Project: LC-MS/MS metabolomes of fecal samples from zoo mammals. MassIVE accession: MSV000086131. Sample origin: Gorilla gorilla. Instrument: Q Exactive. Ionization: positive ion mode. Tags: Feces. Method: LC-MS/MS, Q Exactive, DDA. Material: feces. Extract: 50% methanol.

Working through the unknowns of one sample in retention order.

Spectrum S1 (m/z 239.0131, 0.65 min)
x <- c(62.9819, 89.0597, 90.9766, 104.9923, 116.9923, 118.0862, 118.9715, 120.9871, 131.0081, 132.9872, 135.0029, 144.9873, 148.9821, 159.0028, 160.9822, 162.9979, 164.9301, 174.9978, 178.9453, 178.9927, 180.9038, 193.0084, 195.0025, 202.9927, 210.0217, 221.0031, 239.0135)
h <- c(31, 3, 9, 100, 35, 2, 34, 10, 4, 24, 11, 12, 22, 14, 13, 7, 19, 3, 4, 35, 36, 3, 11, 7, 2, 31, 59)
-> Precursor loses H2O to 221.0031, C2H4O2 to 178.9927, C6H8O6 to 62.9819.

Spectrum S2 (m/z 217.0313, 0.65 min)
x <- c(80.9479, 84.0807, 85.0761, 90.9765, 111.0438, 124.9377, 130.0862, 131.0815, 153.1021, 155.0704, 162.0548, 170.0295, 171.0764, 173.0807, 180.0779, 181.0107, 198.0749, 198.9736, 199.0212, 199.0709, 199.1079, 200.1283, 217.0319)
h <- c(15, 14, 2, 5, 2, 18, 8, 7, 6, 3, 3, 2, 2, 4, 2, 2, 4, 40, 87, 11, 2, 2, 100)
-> Precursor loses H2O to 199.0212.

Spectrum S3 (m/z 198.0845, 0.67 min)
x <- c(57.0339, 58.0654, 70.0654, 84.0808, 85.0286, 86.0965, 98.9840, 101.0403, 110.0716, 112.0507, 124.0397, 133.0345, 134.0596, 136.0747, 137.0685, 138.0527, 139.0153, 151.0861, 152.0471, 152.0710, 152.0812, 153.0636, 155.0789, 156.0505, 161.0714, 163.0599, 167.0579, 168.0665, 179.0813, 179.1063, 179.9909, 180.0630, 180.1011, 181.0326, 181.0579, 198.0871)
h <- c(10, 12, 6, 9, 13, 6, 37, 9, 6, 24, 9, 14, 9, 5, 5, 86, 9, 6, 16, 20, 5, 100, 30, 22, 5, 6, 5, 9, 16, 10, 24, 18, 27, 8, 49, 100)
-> Precursor loses NH3 to 181.0579, HNCO to 155.0789, CH3NO to 153.0636. By mass alone: 85.0286 C4H5O2+, 70.0654 C4H8N+, 58.0654 C3H8N+, 57.0339 C3H5O+. Formula candidates: C6H13N3NaO3+, score 0.49. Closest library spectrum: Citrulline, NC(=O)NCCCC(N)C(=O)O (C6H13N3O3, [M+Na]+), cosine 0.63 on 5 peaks; too weak to name it. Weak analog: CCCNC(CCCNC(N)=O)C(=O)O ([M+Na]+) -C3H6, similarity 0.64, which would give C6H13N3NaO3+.

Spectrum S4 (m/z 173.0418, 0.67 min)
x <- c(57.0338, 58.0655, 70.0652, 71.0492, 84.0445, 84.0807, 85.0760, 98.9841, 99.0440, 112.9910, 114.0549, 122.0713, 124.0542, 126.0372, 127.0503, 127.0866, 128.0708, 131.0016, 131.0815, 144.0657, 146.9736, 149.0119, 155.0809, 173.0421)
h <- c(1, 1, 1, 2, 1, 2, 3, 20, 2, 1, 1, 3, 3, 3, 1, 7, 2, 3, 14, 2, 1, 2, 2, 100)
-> By mass alone: 127.0503 C5H7N2O2+, 71.0492 C4H7O+.

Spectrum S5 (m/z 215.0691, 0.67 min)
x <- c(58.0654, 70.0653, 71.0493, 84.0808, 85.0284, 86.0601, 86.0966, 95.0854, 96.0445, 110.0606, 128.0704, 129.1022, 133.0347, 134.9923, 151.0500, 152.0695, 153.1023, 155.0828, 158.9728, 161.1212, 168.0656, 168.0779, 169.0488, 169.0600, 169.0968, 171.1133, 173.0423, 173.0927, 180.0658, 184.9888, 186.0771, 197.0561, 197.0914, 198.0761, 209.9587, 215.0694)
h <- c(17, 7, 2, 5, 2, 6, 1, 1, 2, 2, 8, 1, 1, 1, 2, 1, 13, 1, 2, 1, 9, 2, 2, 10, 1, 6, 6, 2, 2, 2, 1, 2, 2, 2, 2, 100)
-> By mass alone: 110.0606 C6H8NO+, 96.0445 C5H6NO+, 95.0854 C7H11+, 86.0966 C5H12N+, 86.0601 C4H8NO+, 85.0284 C4H5O2+, 84.0808 C5H10N+, 71.0493 C4H7O+, 70.0653 C4H8N+, 58.0654 C3H8N+.

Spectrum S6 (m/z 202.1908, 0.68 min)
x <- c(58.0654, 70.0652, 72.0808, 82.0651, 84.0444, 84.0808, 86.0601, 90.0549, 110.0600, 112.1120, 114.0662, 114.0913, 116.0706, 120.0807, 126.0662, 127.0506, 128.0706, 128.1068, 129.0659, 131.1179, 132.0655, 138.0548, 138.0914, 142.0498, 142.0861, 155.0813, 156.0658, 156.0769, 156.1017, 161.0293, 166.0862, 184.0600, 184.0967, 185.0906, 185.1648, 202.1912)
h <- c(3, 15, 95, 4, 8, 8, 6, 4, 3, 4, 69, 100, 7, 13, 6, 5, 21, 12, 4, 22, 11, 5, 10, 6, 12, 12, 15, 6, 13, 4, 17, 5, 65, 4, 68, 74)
label <- c(NA, "C4H8N+ (loss of C6H16N2O)", "C4H10N+ (loss of C6H14N2O)", NA, "C4H6NO+ (loss of C6H18N2)", "C5H10N+ (loss of C5H14N2O)", "C4H8NO+ (loss of C6H16N2)", NA, NA, NA, NA, "C6H12NO+ (loss of C4H12N2)", NA, NA, NA, NA, NA, "C7H14NO+ (loss of C3H10N2)", NA, "C6H15N2O+ (loss of C4H9N)", NA, NA, NA, NA, NA, NA, NA, NA, NA, NA, NA, NA, NA, NA, "C10H21N2O+ (loss of NH3)", "C10H24N3O+ precursor")
-> Tentatively N-[4-(4-aminobutylamino)butyl]acetamide, CC(=O)NCCCCNCCCCN (C10H23N3O, [M+H]+). Likely class: Carboximidic acids and derivatives. A better scan would help confirm this.
Possible structures for C10H23N3O [M+H]+ (probability): N-[4-(4-aminobutylamino)butyl]acetamide, CC(=O)NCCCCNCCCCN, p=0.69 | none of these, p=0.31

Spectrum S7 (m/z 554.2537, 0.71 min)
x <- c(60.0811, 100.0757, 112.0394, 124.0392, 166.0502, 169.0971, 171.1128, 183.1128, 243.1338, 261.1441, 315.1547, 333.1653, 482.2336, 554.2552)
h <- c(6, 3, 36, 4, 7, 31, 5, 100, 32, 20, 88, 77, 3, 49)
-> By mass alone: 171.1128 C8H15N2O2+, 169.0971 C8H13N2O2+, 112.0394 C5H6NO2+, 60.0811 C3H10N+. Formula candidates: C22H40N3O13+, score 0.44.

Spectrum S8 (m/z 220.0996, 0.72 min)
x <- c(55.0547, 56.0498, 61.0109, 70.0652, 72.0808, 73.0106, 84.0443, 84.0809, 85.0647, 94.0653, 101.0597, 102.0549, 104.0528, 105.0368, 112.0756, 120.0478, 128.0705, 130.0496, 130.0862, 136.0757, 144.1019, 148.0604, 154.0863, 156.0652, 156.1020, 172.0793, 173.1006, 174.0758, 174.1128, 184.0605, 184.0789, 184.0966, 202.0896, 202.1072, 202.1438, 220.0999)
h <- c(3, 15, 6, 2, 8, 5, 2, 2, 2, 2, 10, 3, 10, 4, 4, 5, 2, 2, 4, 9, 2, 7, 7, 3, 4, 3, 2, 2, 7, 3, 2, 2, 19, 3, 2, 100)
label <- c("C4H7+ (loss of C5H11NO3S)", "C3H6N+ (loss of C6H12O3S)", "C2H5S+ (loss of C7H13NO3)", "C4H8N+ (loss of C5H10O3S)", "C4H10N+ (loss of C5H8O3S)", "C3H5S+ (loss of C6H13NO3)", "C4H6NO+ (loss of C5H12O2S)", "C5H10N+ (loss of C4H8O3S)", "C5H9O+ (loss of C4H9NO2S)", "C6H8N+ (loss of C3H10O3S)", "C5H9O2+ (loss of C4H9NOS)", "C4H8NO2+ (loss of C5H10OS)", "C4H10NS+ (loss of C5H8O3)", "C4H9OS+ (loss of C5H9NO2)", "C6H10NO+ (loss of C3H8O2S)", "C4H10NOS+ (loss of C5H8O2)", "C6H10NO2+ (loss of C3H8OS)", "C5H8NO3+ (loss of C4H10S)", "C6H12NO2+ (loss of C3H6OS)", "C8H10NO+ (loss of CH8O2S)", "C7H14NO2+ (loss of C2H4OS)", NA, "C8H12NO2+ (loss of CH6OS)", "C7H10NO3+ (loss of C2H8S)", "C8H14NO2+ (loss of CH4OS)", "C8H14NOS+ (loss of CH4O2)", NA, NA, "C8H16NO3+ (loss of CH2S)", NA, "C9H14NOS+ (loss of 2 H2O)", "C9H14NO3+ (loss of H4S)", "C9H16NO2S+ (loss of H2O)", NA, NA, "C9H18NO3S+ precursor")
-> C9H18NO3S+; most likely C9H17NO3S as [M+H]+. No structure assigned. Likely class: Carboxylic acids and derivatives.

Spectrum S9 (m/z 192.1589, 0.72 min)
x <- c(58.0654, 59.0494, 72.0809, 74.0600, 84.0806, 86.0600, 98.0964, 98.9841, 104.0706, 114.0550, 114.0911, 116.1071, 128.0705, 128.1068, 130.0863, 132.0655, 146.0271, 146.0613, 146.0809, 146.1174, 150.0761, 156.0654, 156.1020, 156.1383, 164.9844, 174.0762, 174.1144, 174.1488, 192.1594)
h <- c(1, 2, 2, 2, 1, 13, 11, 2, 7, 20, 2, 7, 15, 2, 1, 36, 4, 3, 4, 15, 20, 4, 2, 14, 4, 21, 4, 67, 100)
label <- c(NA, NA, NA, NA, NA, "C4H8NO+ (loss of C5H14O2)", "C6H12N+ (loss of C3H10O3)", NA, "C4H10NO2+ (loss of C5H12O)", NA, NA, "C6H14NO+ (loss of C3H8O2)", NA, NA, NA, NA, NA, NA, NA, "C7H16NO2+ (loss of C2H6O)", NA, NA, NA, "C9H18NO+ (loss of 2 H2O)", NA, NA, NA, "C9H20NO2+ (loss of H2O)", "C9H22NO3+ precursor")
-> [M+H]+ of C9H21NO3; a weak lead is Triisopropanolamine, CC(O)CN(CC(C)O)CC(C)O or something close to it.
Possible structures for C9H21NO3 [M+H]+ (probability): Triisopropanolamine, CC(O)CN(CC(C)O)CC(C)O, p=0.46 | none of these, p=0.54

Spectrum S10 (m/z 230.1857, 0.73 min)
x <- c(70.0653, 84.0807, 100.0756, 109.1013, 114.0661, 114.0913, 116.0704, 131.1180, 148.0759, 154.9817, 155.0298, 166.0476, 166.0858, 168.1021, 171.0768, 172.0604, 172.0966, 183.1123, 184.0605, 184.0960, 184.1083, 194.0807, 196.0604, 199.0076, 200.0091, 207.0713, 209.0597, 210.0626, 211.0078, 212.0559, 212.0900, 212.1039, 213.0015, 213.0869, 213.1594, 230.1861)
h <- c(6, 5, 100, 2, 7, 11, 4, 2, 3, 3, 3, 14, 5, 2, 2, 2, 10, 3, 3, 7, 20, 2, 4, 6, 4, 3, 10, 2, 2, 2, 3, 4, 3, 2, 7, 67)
label <- c("C4H8N+ (loss of C7H16N2O2)", "C5H10N+ (loss of C6H14N2O2)", "C5H10NO+ (loss of C6H14N2O)", NA, "C4H8N3O+ (loss of C7H16O)", "C6H12NO+ (loss of C5H12N2O)", NA, NA, NA, NA, NA, NA, NA, NA, NA, NA, NA, NA, NA, NA, NA, NA, NA, NA, NA, NA, NA, NA, NA, NA, NA, NA, NA, NA, "C11H21N2O2+ (loss of NH3)", "C11H24N3O2+ precursor")
-> Ion formula probably C11H24N3O2+.

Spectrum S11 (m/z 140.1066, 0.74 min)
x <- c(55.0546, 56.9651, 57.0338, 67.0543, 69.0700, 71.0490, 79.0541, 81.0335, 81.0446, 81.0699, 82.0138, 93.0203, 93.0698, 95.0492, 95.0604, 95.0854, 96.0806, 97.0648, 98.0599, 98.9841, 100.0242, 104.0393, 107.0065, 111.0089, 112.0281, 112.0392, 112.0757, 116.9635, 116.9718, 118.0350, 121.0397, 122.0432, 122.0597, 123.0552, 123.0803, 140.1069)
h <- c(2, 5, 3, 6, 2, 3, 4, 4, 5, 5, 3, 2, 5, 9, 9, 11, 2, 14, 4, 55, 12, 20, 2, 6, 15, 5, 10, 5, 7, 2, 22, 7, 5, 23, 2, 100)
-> Ion formula probably C8H14NO+.

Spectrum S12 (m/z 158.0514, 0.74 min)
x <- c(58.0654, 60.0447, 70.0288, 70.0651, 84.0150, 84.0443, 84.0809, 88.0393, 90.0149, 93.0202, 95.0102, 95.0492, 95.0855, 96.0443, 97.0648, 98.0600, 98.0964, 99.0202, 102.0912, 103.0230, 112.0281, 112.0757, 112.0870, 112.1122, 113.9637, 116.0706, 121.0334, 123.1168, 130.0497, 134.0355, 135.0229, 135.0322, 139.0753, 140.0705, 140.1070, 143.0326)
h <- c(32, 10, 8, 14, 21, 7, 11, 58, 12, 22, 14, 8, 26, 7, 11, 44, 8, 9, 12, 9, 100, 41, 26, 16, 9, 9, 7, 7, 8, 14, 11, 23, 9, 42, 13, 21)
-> By mass alone: 112.0757 C6H10NO+, 98.0600 C5H8NO+, 97.0648 C6H9O+, 96.0443 C5H6NO+, 95.0492 C6H7O+, 84.0809 C5H10N+, 84.0443 C4H6NO+.

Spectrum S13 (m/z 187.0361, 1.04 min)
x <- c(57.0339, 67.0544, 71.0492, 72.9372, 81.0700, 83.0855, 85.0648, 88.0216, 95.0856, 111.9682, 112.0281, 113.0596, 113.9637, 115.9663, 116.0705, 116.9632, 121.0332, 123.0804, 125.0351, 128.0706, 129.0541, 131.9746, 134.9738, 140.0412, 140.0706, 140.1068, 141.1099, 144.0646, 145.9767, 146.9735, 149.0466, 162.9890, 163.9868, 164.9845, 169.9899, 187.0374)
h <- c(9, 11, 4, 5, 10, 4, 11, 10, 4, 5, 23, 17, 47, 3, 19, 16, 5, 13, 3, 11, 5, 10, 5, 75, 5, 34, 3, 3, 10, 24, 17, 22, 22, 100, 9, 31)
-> Ion formula probably C9H8NaO3+. This ion alone may not settle the call. Some main peaks are unassigned, so the spectrum may be mixed.

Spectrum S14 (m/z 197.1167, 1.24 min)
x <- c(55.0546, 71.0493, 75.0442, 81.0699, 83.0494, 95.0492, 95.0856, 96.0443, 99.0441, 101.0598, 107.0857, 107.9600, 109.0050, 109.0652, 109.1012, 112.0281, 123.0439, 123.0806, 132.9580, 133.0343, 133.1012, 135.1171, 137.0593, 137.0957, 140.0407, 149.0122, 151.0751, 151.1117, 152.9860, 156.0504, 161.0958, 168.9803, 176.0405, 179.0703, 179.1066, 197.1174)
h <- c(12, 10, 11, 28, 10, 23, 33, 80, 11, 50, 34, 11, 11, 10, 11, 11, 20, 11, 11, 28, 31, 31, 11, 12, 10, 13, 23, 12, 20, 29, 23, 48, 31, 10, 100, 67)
label <- c("C4H7+ (loss of C7H10O3)", "C4H7O+ (loss of C7H10O2)", "C3H7O2+ (loss of C8H10O)", "C6H9+ (loss of C5H8O3)", "C5H7O+ (loss of C6H10O2)", "C6H7O+ (loss of C5H10O2)", "C7H11+ (loss of C4H6O3)", NA, "C5H7O2+ (loss of C6H10O)", "C5H9O2+ (loss of C6H8O)", "C8H11+ (loss of C3H6O3)", NA, NA, "C7H9O+ (loss of C4H8O2)", "C8H13+ (loss of C3H4O3)", NA, "C7H7O2+ (loss of C4H10O)", "C8H11O+ (loss of C3H6O2)", NA, NA, "C10H13+ (loss of CH2O2 + H2O)", "C10H15+ (loss of CH2O3)", "C8H9O2+ (loss of C3H8O)", "C9H13O+ (loss of C2H4O2)", NA, NA, "C9H11O2+ (loss of C2H6O)", "C10H15O+ (loss of CH2O2)", NA, NA, "C11H13O+ (loss of 2 H2O)", NA, NA, NA, "C11H15O2+ (loss of H2O)", "C11H17O3+ precursor")
-> Likely Loliolide, CC1(C)CC(O)CC2(C)OC(=O)C=C12 or a close isomer (C11H16O3, [M+H]+).
Possible structures for C11H16O3 [M+H]+ (probability): Loliolide, CC1(C)CC(O)CC2(C)OC(=O)C=C12, p=0.42 | none of these, p=0.58

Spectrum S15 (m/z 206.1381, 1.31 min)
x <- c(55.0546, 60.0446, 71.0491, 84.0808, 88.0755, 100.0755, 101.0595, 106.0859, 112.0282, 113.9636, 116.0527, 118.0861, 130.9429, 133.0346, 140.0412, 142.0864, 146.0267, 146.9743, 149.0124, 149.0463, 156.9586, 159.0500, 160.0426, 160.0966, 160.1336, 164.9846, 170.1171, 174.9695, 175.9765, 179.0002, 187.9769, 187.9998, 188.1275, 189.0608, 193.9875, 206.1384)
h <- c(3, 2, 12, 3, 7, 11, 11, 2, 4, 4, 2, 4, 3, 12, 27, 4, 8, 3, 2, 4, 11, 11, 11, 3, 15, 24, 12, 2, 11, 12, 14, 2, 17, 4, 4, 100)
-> C9H20NO4+; most likely C9H19NO4 as [M+H]+. No structure assigned.

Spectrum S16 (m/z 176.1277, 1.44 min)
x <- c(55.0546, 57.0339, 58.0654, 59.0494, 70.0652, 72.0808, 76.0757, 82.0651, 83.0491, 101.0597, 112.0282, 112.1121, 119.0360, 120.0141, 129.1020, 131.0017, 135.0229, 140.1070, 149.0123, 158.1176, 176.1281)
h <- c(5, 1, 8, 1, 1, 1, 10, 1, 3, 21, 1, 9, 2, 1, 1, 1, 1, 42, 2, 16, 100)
label <- c("C4H7+ (loss of C4H11NO3)", NA, "C3H8N+ (loss of C5H10O3)", NA, NA, NA, "C3H10NO+ (loss of C5H8O2)", NA, "C5H7O+ (loss of C3H11NO2)", "C5H9O2+ (loss of C3H9NO)", NA, "C7H14N+ (loss of CH2O2 + H2O)", NA, NA, NA, NA, NA, "C8H14NO+ (loss of 2 H2O)", NA, "C8H16NO2+ (loss of H2O)", "C8H18NO3+ precursor")
-> [M+H]+ of C8H17NO3; a weak lead is 5-(2-hydroxypropylamino)pentanoic acid, CC(O)CNCCCCC(=O)O or something close to it.
Possible structures for C8H17NO3 [M+H]+ (probability): 5-(2-hydroxypropylamino)pentanoic acid, CC(O)CNCCCCC(=O)O, p=0.38 | none of these, p=0.62
